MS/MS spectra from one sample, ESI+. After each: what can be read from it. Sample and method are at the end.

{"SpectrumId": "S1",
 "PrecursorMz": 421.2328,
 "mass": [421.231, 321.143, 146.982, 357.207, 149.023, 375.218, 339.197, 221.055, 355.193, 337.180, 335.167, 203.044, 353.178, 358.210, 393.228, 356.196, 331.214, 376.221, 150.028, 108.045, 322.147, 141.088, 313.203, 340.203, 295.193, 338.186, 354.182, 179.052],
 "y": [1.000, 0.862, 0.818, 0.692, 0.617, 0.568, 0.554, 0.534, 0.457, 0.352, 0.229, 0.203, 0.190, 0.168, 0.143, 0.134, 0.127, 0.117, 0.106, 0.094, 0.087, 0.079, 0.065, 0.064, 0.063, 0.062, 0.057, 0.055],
 "ion": ["C18H39NaO7P+ precursor", "C12H27NaO6P+", "C2H5NaO4P+", "C15H34O7P+ (C3H5Na lost)", "", "", "C15H32O6P+ (C3H7NaO lost)", "C6H15NaO5P+", "", "C15H30O6P+ (C3H9NaO lost)", "", "C6H13NaO4P+", "", "", "", "", "", "", "", "", "", "C6H14NaO2+", "", "", "C17H27O4+", "", "", ""]}
-> Tentatively Tri(butoxyethyl)phosphate, CCCCOCCOP(=O)(OCCOCCCC)OCCOCCCC (C18H39O7P, [M+Na]+). Likely class: Organic phosphoric acids and derivatives. Observed at 31 s.
Possible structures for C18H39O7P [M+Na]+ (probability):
  Tri(butoxyethyl)phosphate, CCCCOCCOP(=O)(OCCOCCCC)OCCOCCCC 0.66
  other 0.34

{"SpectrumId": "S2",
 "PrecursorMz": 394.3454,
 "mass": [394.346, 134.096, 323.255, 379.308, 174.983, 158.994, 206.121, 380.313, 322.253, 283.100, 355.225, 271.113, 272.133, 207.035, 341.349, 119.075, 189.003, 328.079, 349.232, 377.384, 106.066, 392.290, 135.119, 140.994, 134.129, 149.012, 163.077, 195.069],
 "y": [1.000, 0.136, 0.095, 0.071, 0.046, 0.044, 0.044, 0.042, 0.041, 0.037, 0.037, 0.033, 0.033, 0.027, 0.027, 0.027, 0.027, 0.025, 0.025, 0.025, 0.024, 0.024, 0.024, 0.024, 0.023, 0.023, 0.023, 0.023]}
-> Tentative composition C28H44N+. This spectrum alone may not be enough to confirm it. Observed at 170 s.

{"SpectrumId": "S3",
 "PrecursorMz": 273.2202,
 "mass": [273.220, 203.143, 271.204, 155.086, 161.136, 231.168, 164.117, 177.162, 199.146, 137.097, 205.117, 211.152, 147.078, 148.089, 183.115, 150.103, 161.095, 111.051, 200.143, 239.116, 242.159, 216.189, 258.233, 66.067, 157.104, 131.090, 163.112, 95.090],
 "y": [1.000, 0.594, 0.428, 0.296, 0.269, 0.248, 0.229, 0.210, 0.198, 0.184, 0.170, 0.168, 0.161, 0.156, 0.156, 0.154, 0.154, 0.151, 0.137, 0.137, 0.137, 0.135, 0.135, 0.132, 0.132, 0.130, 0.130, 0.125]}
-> Tentative composition C19H29O+. Observed at 172 s.

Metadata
Source: Homo sapiens
MS platform: maXis
Study design: MS/MS data were collected from human stool samples in a time course study.
Method: maXis instrument, MS/MS
Material: stool
Title: Human Stool Study from Human Stool
Tags: Human, Time Course, Stool
